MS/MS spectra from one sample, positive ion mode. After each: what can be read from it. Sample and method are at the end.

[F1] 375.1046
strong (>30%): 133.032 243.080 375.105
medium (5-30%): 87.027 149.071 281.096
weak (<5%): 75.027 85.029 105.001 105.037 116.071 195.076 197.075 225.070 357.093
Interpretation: Tentative formulas, best first: C15H23N2O5S2+ (score 0.73, explains 97%). Top candidate: [M+H]+ of C15H22N2O5S2. If C15H23N2O5S2+: main product ions: 281.096 C13H17N2O3S+, 243.080 C10H15N2O3S+, 197.075 C9H13N2OS+, 149.071 C8H9N2O+, 133.032 C5H9O2S+, 116.071 C5H10NO2+, 87.027 C4H7S+, 85.029 C4H5O2+. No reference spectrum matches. RT = 257 s

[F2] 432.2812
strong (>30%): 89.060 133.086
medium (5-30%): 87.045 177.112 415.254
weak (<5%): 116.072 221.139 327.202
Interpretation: [M+NH4]+ of C18H38O10, probably Nonaethylene glycol, OCCOCCOCCOCCOCCOCCOCCOCCOCCO. Class: Organooxygen compounds. RT = 224 s.
Possible structures for C18H38O10 [M+NH4]+ (probability): Nonaethylene glycol, OCCOCCOCCOCCOCCOCCOCCOCCOCCO, p=0.88; something else, p=0.12
Peak assignments: 87.045 C4H7O2+; 89.060 C4H9O2+ from *CCOCCO; 133.086 C6H13O3+ from *CCOCCOCCO; 177.112 C8H17O4+ from *CCOCCOCCOCCO; 415.254 C18H39O10+ (loss of NH3)

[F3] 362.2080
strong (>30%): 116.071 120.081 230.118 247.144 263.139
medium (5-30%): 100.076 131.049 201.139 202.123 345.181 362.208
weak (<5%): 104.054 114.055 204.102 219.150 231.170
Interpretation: Tentatively Val-Phe-Pro, CC(C)C(N)C(=O)NC(Cc1ccccc1)C(=O)N1CCCC1C(=O)O or a related isomer (C19H27N3O4, [M+H]+). Class: Carboxylic acids and derivatives. RT = 244 s.
Peak assignments: 100.076 C5H10NO+; 116.071 C5H10NO2+; 120.081 C8H10N+; 131.049 C9H7O+; 201.139 C13H17N2+; 202.123 C13H16NO+; 230.118 C14H16NO2+; 247.144 C14H19N2O2+; 263.139 C14H19N2O3+ (loss of C5H9NO); 345.181 C19H25N2O4+ (loss of NH3); 362.208 C19H28N3O4+ (precursor)

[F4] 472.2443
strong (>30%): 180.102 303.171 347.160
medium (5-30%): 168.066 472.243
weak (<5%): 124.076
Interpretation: Tentative formulas, best first: C25H34N3O6+ (score 0.53, explains 100%). Top candidate: [M+H]+ of C25H33N3O6. If C25H34N3O6+: main product ions: 347.160 C18H23N2O5+, 303.171 C17H23N2O3+, 180.102 C10H14NO2+, 168.066 C8H10NO3+, 124.076 C7H10NO+. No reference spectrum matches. RT = 339 s

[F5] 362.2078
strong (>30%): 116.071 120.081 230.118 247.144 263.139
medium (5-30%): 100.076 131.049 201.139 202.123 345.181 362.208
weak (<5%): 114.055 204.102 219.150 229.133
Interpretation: Tentatively Val-Phe-Pro, CC(C)C(N)C(=O)NC(Cc1ccccc1)C(=O)N1CCCC1C(=O)O or a related isomer (C19H27N3O4, [M+H]+). Class: Carboxylic acids and derivatives. RT = 238 s.
Peak assignments: 100.076 C5H10NO+; 116.071 C5H10NO2+; 120.081 C8H10N+; 131.049 C9H7O+; 201.139 C13H17N2+; 202.123 C13H16NO+; 230.118 C14H16NO2+; 247.144 C14H19N2O2+; 263.139 C14H19N2O3+ (loss of C5H9NO); 345.181 C19H25N2O4+ (loss of NH3); 362.208 C19H28N3O4+ (precursor)

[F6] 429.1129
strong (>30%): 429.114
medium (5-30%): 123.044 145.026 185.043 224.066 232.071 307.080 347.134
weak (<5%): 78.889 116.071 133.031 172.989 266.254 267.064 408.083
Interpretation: Fragments with one fitting formula: 123.044 C7H7O2+, 116.071 C5H10NO2+. Tentative formulas, best first: C16H26N2NaO6S2+ (score 0.27, explains 86%). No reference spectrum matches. RT = 292 s

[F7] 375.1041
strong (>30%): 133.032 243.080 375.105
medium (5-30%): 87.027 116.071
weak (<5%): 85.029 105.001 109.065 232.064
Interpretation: Tentative formulas, best first: C15H23N2O5S2+ (score 0.57, explains 86%). Top candidate: [M+H]+ of C15H22N2O5S2. If C15H23N2O5S2+: fragments: 243.080 C10H15N2O3S+, 133.032 C5H9O2S+, 116.071 C5H10NO2+, 87.027 C4H7S+. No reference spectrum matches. RT = 262 s

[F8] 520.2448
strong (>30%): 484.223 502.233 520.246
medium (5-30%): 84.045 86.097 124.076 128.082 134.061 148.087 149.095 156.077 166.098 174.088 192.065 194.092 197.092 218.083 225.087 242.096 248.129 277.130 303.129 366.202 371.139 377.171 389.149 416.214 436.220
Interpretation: Fragments with one fitting formula: 174.088 C6H12N3O3+, 166.098 C8H12N3O+, 156.077 C6H10N3O2+, 148.087 C8H10N3+, 128.082 C5H10N3O+, 124.076 C7H10NO+, 86.097 C5H12N+, 84.045 C4H6NO+. No formula scored well. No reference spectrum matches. RT = 234 s

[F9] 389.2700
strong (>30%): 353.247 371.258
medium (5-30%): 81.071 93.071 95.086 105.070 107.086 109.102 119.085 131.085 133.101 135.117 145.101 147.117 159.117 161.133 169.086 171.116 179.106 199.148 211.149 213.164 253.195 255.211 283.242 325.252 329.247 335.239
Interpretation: Likely CC(CCC(=O)O)C1CCC2C3C(O)C(O)C4CC(O)CCC4(C)C3CC(O)C12C or a close isomer (C24H40O6, [M+H-2H2O]+). RT = 337 s.
Possible structures (probability): 3beta,7alpha,12alpha-Trihydroxychol-5-en-24-oic Acid, CC(CCC(=O)O)C1CCC2C3C(O)C=C4CC(O)CCC4(C)C3CC(O)C12C as [M+H-H2O]+, p=0.11; CC(CCC(=O)O)C1CCC2C3C(O)C(O)C4CC(O)CCC4(C)C3CC(O)C12C as [M+H-2H2O]+, p=0.05; CC(CCC(=O)O)C1CCC2C3C(=O)C(O)C4CC(O)CCC4(C)C3CCC12C as [M+H-H2O]+, p=0.04; something else, p=0.80
Peak assignments: 81.071 C6H9+; 93.071 C7H9+; 95.086 C7H11+; 105.070 C8H9+; 107.086 C8H11+; 109.102 C8H13+; 119.085 C9H11+; 131.085 C10H11+; 133.101 C10H13+; 135.117 C10H15+; 145.101 C11H13+; 147.117 C11H15+; 159.117 C12H15+; 161.133 C12H17+; 169.086 C9H13O3+; 171.116 C13H15+; 199.148 C15H19+; 211.149 C16H19+; 213.164 C16H21+; 253.195 C19H25+; 255.211 C19H27+; 283.242 C21H31+; 335.239 C24H31O+ (loss of 3 H2O); 353.247 C24H33O2+ (loss of 2 H2O); 371.258 C24H35O3+ (loss of H2O)

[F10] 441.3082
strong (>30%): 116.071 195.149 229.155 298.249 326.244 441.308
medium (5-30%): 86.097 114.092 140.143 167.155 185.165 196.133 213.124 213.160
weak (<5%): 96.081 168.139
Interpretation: C22H41N4O5+; most likely C22H40N4O5 as [M+H]+. No structure assigned. RT = 246 s.
Peak assignments: 86.097 C5H12N+; 96.081 C6H10N+; 114.092 C6H12NO+; 116.071 C5H10NO2+; 140.143 C9H18N+; 167.155 C10H19N2+; 185.165 C10H21N2O+; 195.149 C11H19N2O+; 196.133 C11H18NO2+; 213.124 C10H17N2O3+; 213.160 C11H21N2O2+; 229.155 C11H21N2O3+; 298.249 C16H32N3O2+; 326.244 C17H32N3O3+; 441.308 C22H41N4O5+ (precursor)

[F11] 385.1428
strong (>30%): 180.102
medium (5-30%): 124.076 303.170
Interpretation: Tentative formulas, best first: C17H25N2O6S+ (score 0.57, explains 100%). Top candidate: [M+H]+ of C17H24N2O6S. If C17H25N2O6S+: fragment formulas: 303.170 C17H23N2O3+, 180.102 C10H14NO2+, 124.076 C7H10NO+. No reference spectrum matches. RT = 288 s

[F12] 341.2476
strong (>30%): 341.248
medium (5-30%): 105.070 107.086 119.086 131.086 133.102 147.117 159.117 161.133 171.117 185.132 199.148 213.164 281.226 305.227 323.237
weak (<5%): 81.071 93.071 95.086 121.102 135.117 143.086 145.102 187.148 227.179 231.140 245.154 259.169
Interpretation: Composition C23H33O2+; not identified further. Class: Steroids and steroid derivatives. RT = 358 s.
Peak assignments: 81.071 C6H9+; 93.071 C7H9+; 95.086 C7H11+; 105.070 C8H9+; 107.086 C8H11+; 119.086 C9H11+; 121.102 C9H13+; 131.086 C10H11+; 133.102 C10H13+; 135.117 C10H15+; 143.086 C11H11+; 145.102 C11H13+; 147.117 C11H15+; 159.117 C12H15+; 161.133 C12H17+; 171.117 C13H15+; 185.132 C14H17+; 187.148 C14H19+; 199.148 C15H19+; 213.164 C16H21+; 227.179 C17H23+; 245.154 C16H21O2+ (loss of C7H12); 259.169 C17H23O2+ (loss of C6H10); 305.227 C23H29+ (loss of 2 H2O); 323.237 C23H31O+ (loss of H2O); 341.248 C23H33O2+ (precursor)

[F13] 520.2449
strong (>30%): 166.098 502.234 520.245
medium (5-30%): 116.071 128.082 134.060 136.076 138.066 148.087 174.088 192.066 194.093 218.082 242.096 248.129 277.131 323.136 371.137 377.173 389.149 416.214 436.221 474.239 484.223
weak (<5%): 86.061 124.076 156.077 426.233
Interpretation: Fragments with one fitting formula: 166.098 C8H12N3O+, 148.087 C8H10N3+, 138.066 C6H8N3O+, 128.082 C5H10N3O+, 116.071 C5H10NO2+. No formula scored well. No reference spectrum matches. RT = 224 s

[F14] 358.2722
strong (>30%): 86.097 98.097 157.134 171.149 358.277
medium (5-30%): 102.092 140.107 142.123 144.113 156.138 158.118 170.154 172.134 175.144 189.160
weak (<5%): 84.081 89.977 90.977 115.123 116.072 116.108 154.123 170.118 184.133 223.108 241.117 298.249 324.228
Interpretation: Fragments with one fitting formula: 172.134 C9H18NO2+, 170.154 C10H20NO+, 170.118 C9H16NO2+, 158.118 C8H16NO2+, 157.134 C8H17N2O+, 154.123 C9H16NO+, 144.113 C6H14N3O+, 142.123 C8H16NO+, 140.107 C8H14NO+, 116.108 C6H14NO+, 116.072 C5H10NO2+, 115.123 C6H15N2+, 102.092 C5H12NO+, 98.097 C6H12N+, 86.097 C5H12N+. No formula scored well. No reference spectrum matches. RT = 265 s

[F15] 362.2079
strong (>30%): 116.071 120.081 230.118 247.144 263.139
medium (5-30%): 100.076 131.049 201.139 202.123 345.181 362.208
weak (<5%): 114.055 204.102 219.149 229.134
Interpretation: Tentatively Val-Phe-Pro, CC(C)C(N)C(=O)NC(Cc1ccccc1)C(=O)N1CCCC1C(=O)O or a related isomer (C19H27N3O4, [M+H]+). RT = 233 s.
Peak assignments: 100.076 C5H10NO+; 116.071 C5H10NO2+; 120.081 C8H10N+; 131.049 C9H7O+; 201.139 C13H17N2+; 202.123 C13H16NO+; 230.118 C14H16NO2+; 247.144 C14H19N2O2+; 263.139 C14H19N2O3+ (loss of C5H9NO); 345.181 C19H25N2O4+ (loss of NH3); 362.208 C19H28N3O4+ (precursor)

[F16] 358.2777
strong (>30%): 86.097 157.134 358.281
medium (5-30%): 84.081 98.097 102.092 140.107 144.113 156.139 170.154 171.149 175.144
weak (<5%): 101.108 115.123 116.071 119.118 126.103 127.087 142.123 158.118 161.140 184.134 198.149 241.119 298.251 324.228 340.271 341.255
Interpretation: Fragments with one fitting formula: 161.140 C6H17N4O+, 158.118 C8H16NO2+, 157.134 C8H17N2O+, 156.139 C9H18NO+, 144.113 C6H14N3O+, 140.107 C8H14NO+, 127.087 C6H11N2O+, 126.103 C6H12N3+, 119.118 C5H15N2O+, 116.071 C5H10NO2+, 115.123 C6H15N2+, 102.092 C5H12NO+, 101.108 C5H13N2+, 98.097 C6H12N+, 86.097 C5H12N+, 84.081 C5H10N+. No formula scored well. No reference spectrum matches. RT = 263 s

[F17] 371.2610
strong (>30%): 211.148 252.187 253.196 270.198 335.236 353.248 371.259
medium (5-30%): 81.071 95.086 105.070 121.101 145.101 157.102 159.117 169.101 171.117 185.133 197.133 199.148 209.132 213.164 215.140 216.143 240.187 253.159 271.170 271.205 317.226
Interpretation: Fragments with one fitting formula: 171.117 C13H15+, 169.101 C13H13+, 159.117 C12H15+, 157.102 C12H13+, 145.101 C11H13+, 121.101 C9H13+, 105.070 C8H9+, 95.086 C7H11+, 81.071 C6H9+. No formula scored well. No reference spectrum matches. RT = 318 s

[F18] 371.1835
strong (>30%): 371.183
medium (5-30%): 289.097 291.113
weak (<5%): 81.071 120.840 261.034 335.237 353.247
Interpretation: Composition C20H28NaO5+; not identified further. This ion alone may not settle the call. RT = 344 s

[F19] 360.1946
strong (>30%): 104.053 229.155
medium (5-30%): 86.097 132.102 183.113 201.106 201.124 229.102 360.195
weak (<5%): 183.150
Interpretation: Tentatively Met-Pro-Ile, CCC(C)C(NC(=O)C1CCCN1C(=O)C(N)CCSC)C(=O)O or a related isomer (C16H29N3O4S, [M+H]+). RT = 273 s.
Possible structures for C16H29N3O4S [M+H]+ (probability): Met-Pro-Ile, CCC(C)C(NC(=O)C1CCCN1C(=O)C(N)CCSC)C(=O)O, p=0.22; Met-Pro-Leu, CSCCC(N)C(=O)N1CCCC1C(=O)NC(CC(C)C)C(=O)O, p=0.17; something else, p=0.61
Peak assignments: 86.097 C5H12N+; 104.053 C4H10NS+; 132.102 C6H14NO2+; 183.113 C9H15N2O2+; 201.106 C9H17N2OS+; 201.124 C9H17N2O3+; 229.102 C10H17N2O2S+; 229.155 C11H21N2O3+; 360.195 C16H30N3O4S+ (precursor)

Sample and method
Species: Mus musculus
Instrument: Q Exactive
Extract: methanol-water (4:1)
Health: healthy
Time: day 96
Material: feces
Treatment: normal chow diet (control)
Method: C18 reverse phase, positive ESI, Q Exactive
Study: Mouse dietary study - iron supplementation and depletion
